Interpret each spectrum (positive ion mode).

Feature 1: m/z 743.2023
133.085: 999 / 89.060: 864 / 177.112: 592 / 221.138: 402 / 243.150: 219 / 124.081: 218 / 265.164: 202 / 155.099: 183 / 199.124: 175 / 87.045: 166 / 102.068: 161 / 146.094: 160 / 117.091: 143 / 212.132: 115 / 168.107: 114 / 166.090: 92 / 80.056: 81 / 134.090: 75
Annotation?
Fragments with one fitting formula: 89.060 C4H9O2+, 87.045 C4H7O2+. Commonly read as 89.060 (polyethylene glycol unit), though other structures fit. No formula scored well. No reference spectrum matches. It comes off at 4.4 min.

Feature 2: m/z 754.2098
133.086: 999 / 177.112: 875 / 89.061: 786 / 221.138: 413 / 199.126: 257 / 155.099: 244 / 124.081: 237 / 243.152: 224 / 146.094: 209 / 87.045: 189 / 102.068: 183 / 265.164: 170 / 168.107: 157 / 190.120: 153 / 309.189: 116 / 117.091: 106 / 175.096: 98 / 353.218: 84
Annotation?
Fragments with one fitting formula: 117.091 C6H13O2+, 87.045 C4H7O2+. No formula scored well. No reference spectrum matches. It comes off at 4.4 min.

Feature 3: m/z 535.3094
535.309: 999 (C24H48NaO11+ precursor) / 133.085: 446 / 89.060: 442 (C4H9O2+) / 177.112: 275 / 124.081: 224 / 102.068: 202 / 146.094: 132 / 80.056: 117 / 155.098: 99 / 166.089: 96 / 168.107: 89 / 188.102: 86 / 221.136: 83 / 87.045: 76 (C4H7O2+) / 144.077: 75 / 210.116: 73 / 199.125: 73 / 265.166: 53 (C12H25O6+)
Which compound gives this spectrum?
Likely formula C24H48O11 ([M+Na]+, ion C24H48NaO11+). Another ion of the same compound would help confirm this. Confidence 0.80. It comes off at 4.4 min.

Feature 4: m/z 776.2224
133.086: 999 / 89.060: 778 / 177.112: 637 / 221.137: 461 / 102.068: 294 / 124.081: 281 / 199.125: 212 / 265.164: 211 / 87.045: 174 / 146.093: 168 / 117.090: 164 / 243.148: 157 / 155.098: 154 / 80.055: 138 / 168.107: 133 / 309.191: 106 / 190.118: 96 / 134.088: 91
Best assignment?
Fragments with one fitting formula: 89.060 C4H9O2+. Commonly read as 89.060 (polyethylene glycol unit), though other structures fit. No formula scored well. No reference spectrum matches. It comes off at 4.4 min.

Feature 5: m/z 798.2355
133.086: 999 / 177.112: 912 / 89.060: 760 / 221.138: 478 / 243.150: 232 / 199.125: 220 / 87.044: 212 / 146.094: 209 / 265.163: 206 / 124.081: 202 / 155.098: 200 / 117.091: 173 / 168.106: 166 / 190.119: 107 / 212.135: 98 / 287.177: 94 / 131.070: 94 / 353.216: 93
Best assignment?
Fragments with one fitting formula: 89.060 C4H9O2+, 87.044 C4H7O2+. Commonly read as 89.060 (polyethylene glycol unit), though other structures fit. No formula scored well. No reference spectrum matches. It comes off at 4.4 min.

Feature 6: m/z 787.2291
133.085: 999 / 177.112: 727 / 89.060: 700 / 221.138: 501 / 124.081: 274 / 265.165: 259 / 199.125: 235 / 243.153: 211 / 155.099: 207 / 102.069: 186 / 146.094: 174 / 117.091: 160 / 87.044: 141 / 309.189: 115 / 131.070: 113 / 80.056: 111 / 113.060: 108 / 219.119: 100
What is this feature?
Fragments with one fitting formula: 113.060 C6H9O2+, 89.060 C4H9O2+, 87.044 C4H7O2+. Commonly read as 89.060 (polyethylene glycol unit), though other structures fit. No formula scored well. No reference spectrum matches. It comes off at 4.4 min.

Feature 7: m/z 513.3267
143.106: 999 (C8H15O2+) / 89.061: 664 / 133.085: 497 / 177.112: 263 / 102.068: 249 / 124.080: 201 / 146.092: 141 / 80.056: 101 / 87.044: 90 (C4H7O2+) / 134.089: 84 / 111.073: 84 / 155.098: 79 / 168.110: 79 / 199.127: 71 / 513.324: 66 (C24H49O11+ precursor) / 221.143: 59 / 265.163: 47 (C12H25O6+)
What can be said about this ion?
Tentative composition C24H49O11+. Confidence 0.81. It comes off at 4.4 min.

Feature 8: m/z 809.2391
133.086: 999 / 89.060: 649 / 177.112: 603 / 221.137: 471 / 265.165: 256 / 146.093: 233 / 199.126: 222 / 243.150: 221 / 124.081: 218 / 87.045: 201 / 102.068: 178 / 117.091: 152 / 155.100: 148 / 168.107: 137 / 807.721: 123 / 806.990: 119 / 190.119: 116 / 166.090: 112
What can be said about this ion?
Fragments with one fitting formula: 89.060 C4H9O2+, 87.045 C4H7O2+. Commonly read as 89.060 (polyethylene glycol unit), though other structures fit. No formula scored well. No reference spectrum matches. It comes off at 4.4 min.

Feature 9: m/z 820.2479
177.112: 999 / 133.085: 968 / 89.060: 727 (C4H9O2+) / 221.138: 450 (C10H21O5+) / 243.152: 310 / 199.125: 266 / 265.165: 264 (C12H25O6+) / 124.081: 209 / 87.045: 179 / 146.094: 168 / 168.106: 156 / 117.091: 141 (C6H13O2+) / 309.191: 120 (C14H29O7+) / 190.119: 118 / 131.070: 112 (C6H11O3+) / 817.736: 110 / 155.099: 104 / 134.088: 95
What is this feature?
Tentative composition C34H46NO22+. A better scan would help confirm this. Confidence 0.85. It comes off at 4.4 min.

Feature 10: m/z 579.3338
579.335: 999 (C26H52NaO12+ precursor) / 133.085: 114 / 89.060: 81 (C4H9O2+) / 188.101: 45 / 177.111: 44 / 144.077: 43 / 124.083: 36 / 221.135: 33 / 166.090: 29 / 102.068: 26 / 146.093: 24 / 210.116: 23 / 525.287: 19 / 199.126: 16 / 155.100: 16 / 143.106: 16 (C8H15O2+) / 576.493: 15 / 232.131: 14
Annotation?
Tentative composition C26H52NaO12+. Another ion of the same compound would help confirm this. Confidence 0.72. It comes off at 4.4 min.

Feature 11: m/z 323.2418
89.060: 999 (C4H9O2+) / 323.243: 560 (C16H35O6+ precursor) / 133.086: 430 / 85.102: 273 (C6H13+) / 173.155: 252 / 239.151: 220 / 129.128: 177 (C8H17O+) / 177.112: 174 / 279.220: 91 / 130.132: 81 / 195.124: 72 / 174.157: 68 / 134.088: 59 / 109.104: 49 / 131.088: 46 / 161.125: 46 / 91.067: 41 / 99.081: 41 (C6H11O+)
What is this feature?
Likely formula C16H34O6 ([M+H]+, ion C16H35O6+). A better scan would help confirm this. Confidence 0.73. It comes off at 4.5 min.
Ranked candidates for C16H34O6 [M+H]+: 2-[2-[2-[2-(2-hexoxyethoxy)ethoxy]ethoxy]ethoxy]ethanol, CCCCCCOCCOCCOCCOCCOCCO 0.15; something else 0.85

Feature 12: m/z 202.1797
202.179: 999 (C11H24NO2+ precursor) / 174.186: 260 (C10H24NO+) / 184.168: 185 / 175.190: 47 / 156.173: 42 (C10H22N+) / 165.167: 29 / 185.163: 19 / 123.120: 16 / 139.058: 15 / 172.182: 15 / 155.964: 12 / 165.146: 12 / 157.178: 11
What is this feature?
Likely formula C11H23NO2 ([M+H]+, ion C11H24NO2+). A better scan would help confirm this. Confidence 0.88. It comes off at 4.5 min.

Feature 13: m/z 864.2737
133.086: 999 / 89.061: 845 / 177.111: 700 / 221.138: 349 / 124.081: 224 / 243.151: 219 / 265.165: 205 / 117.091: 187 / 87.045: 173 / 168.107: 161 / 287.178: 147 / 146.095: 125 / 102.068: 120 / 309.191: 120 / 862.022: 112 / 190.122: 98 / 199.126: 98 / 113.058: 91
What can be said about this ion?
Fragments with one fitting formula: 87.045 C4H7O2+. No formula scored well. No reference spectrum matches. It comes off at 4.5 min.

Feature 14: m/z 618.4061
133.085: 999 / 618.406: 981 (C28H60NO13+ precursor) / 89.060: 792 (C4H9O2+) / 143.106: 740 (C8H15O2+) / 177.112: 516 / 540.005: 469 / 124.080: 377 / 166.089: 362 / 221.138: 362 (C10H21O5+) / 210.116: 347 / 254.143: 345 / 188.103: 327 / 601.378: 268 (C28H57O13+) / 144.077: 262 / 477.983: 232 / 558.019: 222 / 247.932: 205 / 245.937: 193
Which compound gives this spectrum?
Likely formula C28H56O13 ([M+NH4]+, ion C28H60NO13+). A better scan would help confirm this. Confidence 0.93. It comes off at 4.5 min.
Ranked candidates for C28H56O13 [M+NH4]+: CCCCCC(=O)OCCOCCOCCOCCOCCOCCOCCOCCOCCOCCOCCO 0.25; CCC(C)(C)C(=O)OCCOCCOCCOCCOCCOCCOCCOCCOCCOCCOCCO 0.12; something else 0.63

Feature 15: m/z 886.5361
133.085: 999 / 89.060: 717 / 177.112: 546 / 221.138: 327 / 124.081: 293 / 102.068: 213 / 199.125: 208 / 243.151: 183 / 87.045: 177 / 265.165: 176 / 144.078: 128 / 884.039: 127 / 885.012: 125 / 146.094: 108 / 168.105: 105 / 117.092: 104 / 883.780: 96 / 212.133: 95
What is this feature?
Fragments with one fitting formula: 117.092 C6H13O2+, 89.060 C4H9O2+. Commonly read as 89.060 (polyethylene glycol unit), though other structures fit. No formula scored well. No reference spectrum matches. It comes off at 4.5 min.

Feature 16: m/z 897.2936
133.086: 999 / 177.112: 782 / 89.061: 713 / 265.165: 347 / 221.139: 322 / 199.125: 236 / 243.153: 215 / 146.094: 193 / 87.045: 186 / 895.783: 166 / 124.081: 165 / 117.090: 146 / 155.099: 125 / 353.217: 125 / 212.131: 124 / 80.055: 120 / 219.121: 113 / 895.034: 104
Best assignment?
No formula scored well. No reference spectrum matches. It comes off at 4.5 min.

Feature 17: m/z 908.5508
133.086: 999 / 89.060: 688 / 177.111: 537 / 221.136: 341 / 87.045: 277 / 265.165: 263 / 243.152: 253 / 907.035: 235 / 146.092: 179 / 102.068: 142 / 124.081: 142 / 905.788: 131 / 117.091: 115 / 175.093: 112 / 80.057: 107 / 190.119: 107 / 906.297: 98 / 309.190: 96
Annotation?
Fragments with one fitting formula: 146.092 C5H12N3O2+, 117.091 C6H13O2+, 89.060 C4H9O2+, 87.045 C4H7O2+. Commonly read as 89.060 (polyethylene glycol unit), though other structures fit. No formula scored well. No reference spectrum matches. It comes off at 4.5 min.

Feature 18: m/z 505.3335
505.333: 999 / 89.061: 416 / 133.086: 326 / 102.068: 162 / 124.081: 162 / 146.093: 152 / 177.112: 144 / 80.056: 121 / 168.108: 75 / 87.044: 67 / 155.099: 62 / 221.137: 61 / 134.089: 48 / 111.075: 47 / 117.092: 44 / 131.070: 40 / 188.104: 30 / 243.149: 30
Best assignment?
Tentative composition C29H46NO6+. What was isolated is the M+1 isotope of that ion. It comes off at 4.5 min.

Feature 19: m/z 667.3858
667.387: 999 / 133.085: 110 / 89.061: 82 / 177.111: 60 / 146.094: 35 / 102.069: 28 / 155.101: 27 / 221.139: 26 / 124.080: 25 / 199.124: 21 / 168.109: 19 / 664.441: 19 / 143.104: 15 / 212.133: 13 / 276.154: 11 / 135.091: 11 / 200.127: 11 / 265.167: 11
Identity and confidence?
Tentative composition C30H60NaO14+. Another ion of the same compound would help confirm this. It comes off at 4.5 min.

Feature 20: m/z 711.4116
711.415: 999 (C32H64NaO15+ precursor) / 133.085: 228 / 177.112: 182 / 89.060: 164 (C4H9O2+) / 102.068: 74 / 146.093: 68 / 221.137: 67 (C10H21O5+) / 243.152: 66 / 124.081: 53 / 199.125: 47 / 87.045: 44 / 265.163: 38 (C12H25O6+) / 155.099: 33 / 131.071: 33 (C6H11O3+) / 117.090: 27 (C6H13O2+) / 143.106: 27 (C8H15O2+) / 190.121: 26 / 188.105: 23
Which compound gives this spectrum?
Tentative composition C32H64NaO15+. Another ion of the same compound would help confirm this. Confidence 0.72. It comes off at 4.5 min.

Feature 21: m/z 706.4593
143.107: 999 (C8H15O2+) / 706.460: 727 (C32H68NO15+ precursor) / 133.086: 510 / 89.060: 479 (C4H9O2+) / 177.110: 283 / 221.137: 202 (C10H21O5+) / 102.068: 191 / 80.056: 158 / 124.081: 131 / 689.433: 129 (C32H65O15+) / 87.045: 124 / 690.437: 91 / 117.088: 86 / 199.125: 77 / 144.111: 76 / 131.069: 71 (C6H11O3+) / 188.102: 71 / 243.157: 70
Which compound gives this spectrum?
Tentative composition C32H68NO15+. A better scan would help confirm this. Confidence 0.77. It comes off at 4.5 min.

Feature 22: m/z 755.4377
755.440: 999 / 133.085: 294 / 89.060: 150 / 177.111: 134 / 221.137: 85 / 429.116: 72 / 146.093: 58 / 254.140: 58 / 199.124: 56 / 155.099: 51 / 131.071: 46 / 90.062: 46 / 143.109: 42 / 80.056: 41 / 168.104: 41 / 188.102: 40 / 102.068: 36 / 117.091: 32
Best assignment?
Fragments with one fitting formula: 131.071 C6H11O3+, 117.091 C6H13O2+, 89.060 C4H9O2+. Commonly read as 89.060 (polyethylene glycol unit), though other structures fit. No formula scored well. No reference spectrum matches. It comes off at 4.6 min.

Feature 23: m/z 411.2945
89.060: 999 (C4H9O2+) / 411.292: 925 (C20H43O8+ precursor) / 133.086: 702 / 177.113: 497 / 85.100: 292 (C6H13+) / 217.182: 290 / 327.204: 232 / 134.090: 227 / 129.127: 210 (C8H17O+) / 173.153: 194 (C10H21O2+) / 174.155: 194 / 107.070: 161 (C4H11O3+) / 409.210: 149 / 221.139: 134 (C10H21O5+) / 143.107: 127 / 373.962: 85 / 177.040: 80 (C6H9O6+) / 115.078: 78
Annotation?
Likely formula C20H42O8 ([M+H]+, ion C20H43O8+). Confidence 0.74. It comes off at 4.6 min.
Ranked candidates for C20H42O8 [M+H]+: CC(C)(C)CCOCCOCCOCCOCCOCCOCCOCCO 0.10; OCCCCCCCCOCCOCCOCCOCCOCCOCCO 0.08; CCC(C)CCOCCOCCOCCOCCOCCOCCOCCO 0.06; CCCCCCOCCOCCOCCOCCOCCOCCOCCO 0.05; something else 0.71

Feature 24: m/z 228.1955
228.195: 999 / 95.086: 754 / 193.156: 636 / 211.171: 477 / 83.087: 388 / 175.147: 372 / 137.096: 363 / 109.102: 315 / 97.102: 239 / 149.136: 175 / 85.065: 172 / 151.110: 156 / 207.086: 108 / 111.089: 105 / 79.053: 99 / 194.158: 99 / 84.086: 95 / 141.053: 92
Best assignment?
Likely 1-(heptan-2-ylamino)cyclopentane-1-carboxylic acid, CCCCCC(C)NC1(C(=O)O)CCCC1 (C13H25NO2, [M+H]+). It comes off at 4.6 min.

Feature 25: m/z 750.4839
143.106: 999 (C8H15O2+) / 133.086: 592 / 750.485: 533 (C34H72NO16+ precursor) / 89.061: 433 / 221.141: 275 (C13H19NO2+•) / 177.110: 215 / 146.092: 207 / 87.045: 134 / 161.114: 96 / 747.264: 95 / 80.055: 91 / 188.103: 86 / 733.467: 82 / 219.116: 81 (C17H15+) / 443.074: 81 / 102.069: 76 / 131.070: 76 (C6H11O3+) / 735.946: 73
Best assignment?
Tentative composition C34H72NO16+. A better scan would help confirm this. Confidence 0.62. It comes off at 4.6 min.

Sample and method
Organism or sample type: Homo sapiens
MS platform: maXis
Study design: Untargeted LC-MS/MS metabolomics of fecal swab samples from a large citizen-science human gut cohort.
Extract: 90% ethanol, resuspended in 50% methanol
Clinical group: unhealthy (not otherwise specified)
Material: feces
Title: AmericanGut3K dataset
Keywords: Fecal
